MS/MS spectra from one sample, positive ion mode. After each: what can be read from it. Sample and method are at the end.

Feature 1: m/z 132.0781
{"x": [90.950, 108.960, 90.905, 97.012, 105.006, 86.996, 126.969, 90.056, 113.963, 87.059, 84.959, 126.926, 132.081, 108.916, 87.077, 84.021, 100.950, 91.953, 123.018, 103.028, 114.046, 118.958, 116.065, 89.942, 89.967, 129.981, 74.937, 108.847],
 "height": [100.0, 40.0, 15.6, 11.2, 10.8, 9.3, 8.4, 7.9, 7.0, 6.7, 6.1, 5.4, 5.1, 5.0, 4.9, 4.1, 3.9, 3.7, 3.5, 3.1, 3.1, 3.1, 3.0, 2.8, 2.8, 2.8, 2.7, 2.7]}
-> Ion formula C4H10N3O2+; adduct and structure open. This scan alone may not settle the call. Some main peaks are unassigned, so the spectrum may be mixed. Observed at 0.2 min.

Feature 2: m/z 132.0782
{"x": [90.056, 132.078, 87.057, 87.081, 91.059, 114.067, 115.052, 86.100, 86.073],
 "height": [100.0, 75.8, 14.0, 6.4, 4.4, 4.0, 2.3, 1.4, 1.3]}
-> Losses from the precursor: CH3NO to 87.057. Tentative formulas, best first: C4H10N3O2+ (86% of fragment height). The first would be C4H9N3O2 as [M+H]+. Under C4H10N3O2+: fragment formulas: 114.067 C4H8N3O+, 90.056 C3H8NO2+, 87.057 C3H7N2O+. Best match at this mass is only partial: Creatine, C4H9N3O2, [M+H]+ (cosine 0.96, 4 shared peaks). Observed at 0.3 min.

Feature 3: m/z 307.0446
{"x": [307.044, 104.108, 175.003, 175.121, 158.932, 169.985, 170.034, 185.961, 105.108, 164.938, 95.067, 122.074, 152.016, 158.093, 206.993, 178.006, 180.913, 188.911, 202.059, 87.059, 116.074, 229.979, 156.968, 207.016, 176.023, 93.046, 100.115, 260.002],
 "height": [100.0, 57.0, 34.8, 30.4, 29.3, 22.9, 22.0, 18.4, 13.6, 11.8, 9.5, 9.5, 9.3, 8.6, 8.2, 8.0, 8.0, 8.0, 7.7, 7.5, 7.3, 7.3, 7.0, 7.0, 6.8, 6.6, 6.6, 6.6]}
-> Losses from the precursor: C5H8O4 to 175.003. Fragments with one fitting formula: 104.108 C5H14NO+, 100.115 C6H14N+. No formula scored well. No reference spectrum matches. Observed at 0.3 min.

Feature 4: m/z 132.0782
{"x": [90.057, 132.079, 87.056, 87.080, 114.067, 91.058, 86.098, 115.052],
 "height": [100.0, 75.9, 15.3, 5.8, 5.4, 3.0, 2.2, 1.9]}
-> Losses from the precursor: CH3NO to 87.056. Tentative formulas, best first: C4H10N3O2+ (86% of fragment height). The first would be C4H9N3O2 as [M+H]+. Under C4H10N3O2+: assigned ions: 114.067 C4H8N3O+, 90.057 C3H8NO2+, 87.056 C3H7N2O+. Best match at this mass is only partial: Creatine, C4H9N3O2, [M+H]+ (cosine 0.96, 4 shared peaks). Observed at 0.3 min.

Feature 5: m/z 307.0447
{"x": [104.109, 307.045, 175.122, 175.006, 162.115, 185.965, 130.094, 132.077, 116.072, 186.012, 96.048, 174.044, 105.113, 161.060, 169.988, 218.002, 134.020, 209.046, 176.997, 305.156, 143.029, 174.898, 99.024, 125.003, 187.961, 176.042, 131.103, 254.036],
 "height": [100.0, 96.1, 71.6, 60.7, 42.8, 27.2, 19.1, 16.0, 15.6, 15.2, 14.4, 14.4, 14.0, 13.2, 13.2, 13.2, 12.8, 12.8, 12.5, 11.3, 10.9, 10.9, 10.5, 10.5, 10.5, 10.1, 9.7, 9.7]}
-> Fragments with one fitting formula: 116.072 C5H10NO2+, 104.109 C5H14NO+. No formula scored well. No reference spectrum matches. Observed at 0.3 min.

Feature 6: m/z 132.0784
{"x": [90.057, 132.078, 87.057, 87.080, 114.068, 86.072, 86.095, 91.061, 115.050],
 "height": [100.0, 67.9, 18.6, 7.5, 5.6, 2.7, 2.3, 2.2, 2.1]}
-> Tentatively Creatine, CN(CC(=O)O)C(=N)N (C4H9N3O2, [M+H]+). This scan alone may not settle the call. Observed at 0.3 min.
Possible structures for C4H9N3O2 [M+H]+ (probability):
Creatine, CN(CC(=O)O)C(=N)N (0.66)
other (0.34)
Peak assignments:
m/z 87.057 C3H7N2O+
m/z 90.057 C3H8NO2+
m/z 114.068 C4H8N3O+
m/z 132.078 C4H10N3O2+ precursor

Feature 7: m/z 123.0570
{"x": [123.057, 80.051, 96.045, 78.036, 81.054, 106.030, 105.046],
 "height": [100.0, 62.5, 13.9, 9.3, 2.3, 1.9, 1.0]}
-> Losses from the precursor: HNCO to 80.051, CH3NO to 78.036. Fragments with one fitting formula: 80.051 C5H6N+. No formula scored well. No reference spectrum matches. Observed at 0.4 min.

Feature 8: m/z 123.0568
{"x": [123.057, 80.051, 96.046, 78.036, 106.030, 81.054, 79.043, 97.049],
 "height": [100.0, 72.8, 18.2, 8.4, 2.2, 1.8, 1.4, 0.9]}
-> Best ion formula, uncertain: C4H12O2P+. May be an in-source fragment. Observed at 0.4 min.

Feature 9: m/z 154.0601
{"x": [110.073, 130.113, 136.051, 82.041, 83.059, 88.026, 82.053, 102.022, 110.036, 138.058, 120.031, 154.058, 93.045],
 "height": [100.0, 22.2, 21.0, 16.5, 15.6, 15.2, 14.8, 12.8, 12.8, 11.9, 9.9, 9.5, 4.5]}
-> Best ion formula, uncertain: C4H9N3NaO2+. This scan alone may not settle the call. Observed at 0.4 min.

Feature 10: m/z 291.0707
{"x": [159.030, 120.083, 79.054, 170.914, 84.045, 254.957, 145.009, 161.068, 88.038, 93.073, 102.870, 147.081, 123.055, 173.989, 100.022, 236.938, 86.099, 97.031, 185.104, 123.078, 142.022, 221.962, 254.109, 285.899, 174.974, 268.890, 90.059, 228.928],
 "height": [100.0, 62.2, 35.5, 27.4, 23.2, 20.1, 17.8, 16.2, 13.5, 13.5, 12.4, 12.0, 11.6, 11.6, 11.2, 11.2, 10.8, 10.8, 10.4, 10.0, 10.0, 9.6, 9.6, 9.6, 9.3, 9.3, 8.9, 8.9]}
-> Tentatively Inosine, O=c1nc[nH]c2c1ncn2C1OC(CO)C(O)C1O (C10H12N4O5, [M+Na]+). Likely class: Purine nucleosides. This scan alone may not settle the call. Observed at 0.4 min.
Possible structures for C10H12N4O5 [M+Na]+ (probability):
Inosine, O=c1nc[nH]c2c1ncn2C1OC(CO)C(O)C1O (0.69)
Allopurinol riboside, OCC1OC(n2ncc3c(O)ncnc32)C(O)C1O (0.04)
other (0.27)
Peak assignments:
m/z 84.045 C4H6NO+
m/z 120.083 C8H10N+
m/z 123.055 C4H8N2NaO+
m/z 161.068 C4H9N4O3+

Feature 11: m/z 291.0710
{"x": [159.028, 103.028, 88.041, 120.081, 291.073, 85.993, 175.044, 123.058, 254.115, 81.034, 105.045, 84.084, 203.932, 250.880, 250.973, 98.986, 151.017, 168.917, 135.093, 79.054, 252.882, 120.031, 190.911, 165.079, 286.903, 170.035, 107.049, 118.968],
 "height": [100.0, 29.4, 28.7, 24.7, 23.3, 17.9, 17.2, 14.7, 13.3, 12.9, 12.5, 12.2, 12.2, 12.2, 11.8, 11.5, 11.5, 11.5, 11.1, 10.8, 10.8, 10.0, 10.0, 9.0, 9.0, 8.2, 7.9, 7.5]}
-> Tentatively Inosine, O=c1nc[nH]c2c1ncn2C1OC(CO)C(O)C1O (C10H12N4O5, [M+Na]+). Likely class: Purine nucleosides. This scan alone may not settle the call. Observed at 0.5 min.
Possible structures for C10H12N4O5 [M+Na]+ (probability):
Inosine, O=c1nc[nH]c2c1ncn2C1OC(CO)C(O)C1O (0.69)
Allopurinol riboside, OCC1OC(n2ncc3c(O)ncnc32)C(O)C1O (0.04)
other (0.27)
Peak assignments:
m/z 81.034 C5H5O+
m/z 88.041 C3H6NO2+
m/z 103.028 C4H4N2Na+
m/z 105.045 C6H5N2+
m/z 120.031 C3H6NO4+
m/z 120.081 C8H10N+
m/z 123.058 C6H7N2O+
m/z 135.093 C8H11N2+
m/z 165.079 C7H9N4O+
m/z 291.073 C10H12N4NaO5+ precursor

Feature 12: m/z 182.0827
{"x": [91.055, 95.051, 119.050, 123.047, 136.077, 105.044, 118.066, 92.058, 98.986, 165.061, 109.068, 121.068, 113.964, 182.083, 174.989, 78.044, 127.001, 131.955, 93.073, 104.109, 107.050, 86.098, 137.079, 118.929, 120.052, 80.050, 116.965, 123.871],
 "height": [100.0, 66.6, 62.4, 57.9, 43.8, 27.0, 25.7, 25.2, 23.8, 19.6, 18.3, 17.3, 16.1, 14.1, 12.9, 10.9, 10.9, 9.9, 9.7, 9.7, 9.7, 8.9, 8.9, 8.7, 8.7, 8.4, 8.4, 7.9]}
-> Likely Tyrosine, NC(Cc1ccc(O)cc1)C(=O)O (C9H11NO3, [M+H]+). Likely class: Carboxylic acids and derivatives. Observed at 0.5 min.
Possible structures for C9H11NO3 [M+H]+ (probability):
Tyrosine, NC(Cc1ccc(O)cc1)C(=O)O (0.85)
other (0.15)
Peak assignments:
m/z 80.050 C5H6N+
m/z 91.055 C7H7+ benzyl/tropylium
m/z 95.051 C6H7O+ from *c1ccc(O)cc1
m/z 107.050 C7H7O+ hydroxybenzyl
m/z 118.066 C8H8N+
m/z 119.050 C8H7O+
m/z 121.068 C8H9O+
m/z 136.077 C8H10NO+ tyrosine immonium
m/z 182.083 C9H12NO3+ precursor

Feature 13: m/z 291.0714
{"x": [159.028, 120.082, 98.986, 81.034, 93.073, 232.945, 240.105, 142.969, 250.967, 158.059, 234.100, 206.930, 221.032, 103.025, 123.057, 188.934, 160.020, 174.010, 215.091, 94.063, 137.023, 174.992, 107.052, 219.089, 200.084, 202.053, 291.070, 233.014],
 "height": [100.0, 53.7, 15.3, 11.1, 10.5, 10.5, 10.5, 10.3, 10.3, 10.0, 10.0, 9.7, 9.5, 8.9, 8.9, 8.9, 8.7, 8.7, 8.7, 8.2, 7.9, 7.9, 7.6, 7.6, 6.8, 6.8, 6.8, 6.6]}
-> Tentatively Inosine, O=c1nc[nH]c2c1ncn2C1OC(CO)C(O)C1O (C10H12N4O5, [M+Na]+). Likely class: Purine nucleosides. This scan alone may not settle the call. Observed at 0.5 min.
Possible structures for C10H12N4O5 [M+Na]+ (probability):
Inosine, O=c1nc[nH]c2c1ncn2C1OC(CO)C(O)C1O (0.67)
Allopurinol riboside, OCC1OC(n2ncc3c(O)ncnc32)C(O)C1O (0.03)
other (0.30)
Peak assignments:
m/z 81.034 C5H5O+
m/z 107.052 C7H7O+
m/z 120.082 C8H10N+
m/z 123.057 C6H7N2O+
m/z 137.023 C5H6NaO3+
m/z 158.059 C8H9NNaO+
m/z 291.070 C10H12N4NaO5+ precursor

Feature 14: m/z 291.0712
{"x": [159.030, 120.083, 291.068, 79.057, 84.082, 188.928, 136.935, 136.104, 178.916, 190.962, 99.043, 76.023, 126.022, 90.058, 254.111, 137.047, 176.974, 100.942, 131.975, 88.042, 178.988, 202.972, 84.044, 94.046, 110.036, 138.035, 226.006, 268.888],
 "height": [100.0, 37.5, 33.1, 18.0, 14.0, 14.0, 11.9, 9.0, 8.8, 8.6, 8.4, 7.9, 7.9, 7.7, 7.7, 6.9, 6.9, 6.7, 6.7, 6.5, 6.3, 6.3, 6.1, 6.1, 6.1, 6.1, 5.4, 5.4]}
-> Tentatively Inosine, O=c1nc[nH]c2c1ncn2C1OC(CO)C(O)C1O (C10H12N4O5, [M+Na]+). Likely class: Purine nucleosides. This scan alone may not settle the call. Observed at 0.5 min.
Possible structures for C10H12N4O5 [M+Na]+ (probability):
Inosine, O=c1nc[nH]c2c1ncn2C1OC(CO)C(O)C1O (0.69)
Allopurinol riboside, OCC1OC(n2ncc3c(O)ncnc32)C(O)C1O (0.04)
other (0.27)
Peak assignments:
m/z 84.082 C5H10N+
m/z 88.042 C3H6NO2+
m/z 99.043 C3H8NaO2+
m/z 110.036 C4H4N3O+
m/z 120.083 C8H10N+

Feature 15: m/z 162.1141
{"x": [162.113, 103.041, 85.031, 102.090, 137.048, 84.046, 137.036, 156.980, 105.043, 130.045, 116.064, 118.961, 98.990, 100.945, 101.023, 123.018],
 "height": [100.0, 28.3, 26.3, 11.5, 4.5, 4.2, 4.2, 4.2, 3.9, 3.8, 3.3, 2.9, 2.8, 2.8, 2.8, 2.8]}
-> Ion formula C7H16NO3+; adduct and structure open. Likely class: Organonitrogen compounds. This scan alone may not settle the call. Observed at 0.5 min.
Peak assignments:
m/z 84.046 C4H6NO+
m/z 85.031 C4H5O2+
m/z 103.041 C4H7O3+
m/z 162.113 C7H16NO3+ precursor

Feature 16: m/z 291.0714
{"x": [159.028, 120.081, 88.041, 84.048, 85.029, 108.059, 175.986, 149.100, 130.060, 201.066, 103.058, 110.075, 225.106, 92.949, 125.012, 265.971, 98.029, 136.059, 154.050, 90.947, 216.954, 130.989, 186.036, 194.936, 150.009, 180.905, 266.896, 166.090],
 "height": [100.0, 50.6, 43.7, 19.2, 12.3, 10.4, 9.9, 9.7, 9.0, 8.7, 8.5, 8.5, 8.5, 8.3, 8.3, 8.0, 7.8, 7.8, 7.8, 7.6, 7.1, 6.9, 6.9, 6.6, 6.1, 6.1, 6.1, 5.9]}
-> Tentatively Inosine, O=c1nc[nH]c2c1ncn2C1OC(CO)C(O)C1O (C10H12N4O5, [M+Na]+). This scan alone may not settle the call. Observed at 0.5 min.
Possible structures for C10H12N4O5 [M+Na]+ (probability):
Inosine, O=c1nc[nH]c2c1ncn2C1OC(CO)C(O)C1O (0.65)
Allopurinol riboside, OCC1OC(n2ncc3c(O)ncnc32)C(O)C1O (0.03)
other (0.32)
Peak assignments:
m/z 85.029 C4H5O2+
m/z 88.041 C3H6NO2+
m/z 120.081 C8H10N+
m/z 159.028 C4H8NaO5+
m/z 201.066 C9H10N2NaO2+

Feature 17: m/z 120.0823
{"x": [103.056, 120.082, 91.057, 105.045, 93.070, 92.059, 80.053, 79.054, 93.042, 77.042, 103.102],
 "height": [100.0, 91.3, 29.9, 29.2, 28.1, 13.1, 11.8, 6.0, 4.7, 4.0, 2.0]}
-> Losses from the precursor: NH3 to 103.056. Fragments with one fitting formula: 103.056 C8H7+. No formula scored well. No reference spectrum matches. Observed at 0.5 min.

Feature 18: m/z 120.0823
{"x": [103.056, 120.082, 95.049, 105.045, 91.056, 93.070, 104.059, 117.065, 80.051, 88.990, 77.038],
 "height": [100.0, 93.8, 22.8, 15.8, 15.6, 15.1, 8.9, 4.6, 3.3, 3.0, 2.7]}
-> Losses from the precursor: NH3 to 103.056. Fragments with one fitting formula: 91.056 C7H7+. No formula scored well. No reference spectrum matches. Observed at 0.6 min.

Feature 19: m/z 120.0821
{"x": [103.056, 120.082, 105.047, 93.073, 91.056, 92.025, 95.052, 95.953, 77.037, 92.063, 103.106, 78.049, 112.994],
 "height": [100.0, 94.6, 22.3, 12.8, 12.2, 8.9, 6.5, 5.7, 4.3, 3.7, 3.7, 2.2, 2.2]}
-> Ion formula C8H10N+; adduct and structure open. This scan alone may not settle the call. Observed at 0.6 min.
Peak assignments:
m/z 91.056 C7H7+
m/z 103.056 C8H7+
m/z 120.082 C8H10N+ precursor

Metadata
Sample origin: Mus musculus
Instrument: maXis
Material: heart tissue
Health: uninfected control
Title: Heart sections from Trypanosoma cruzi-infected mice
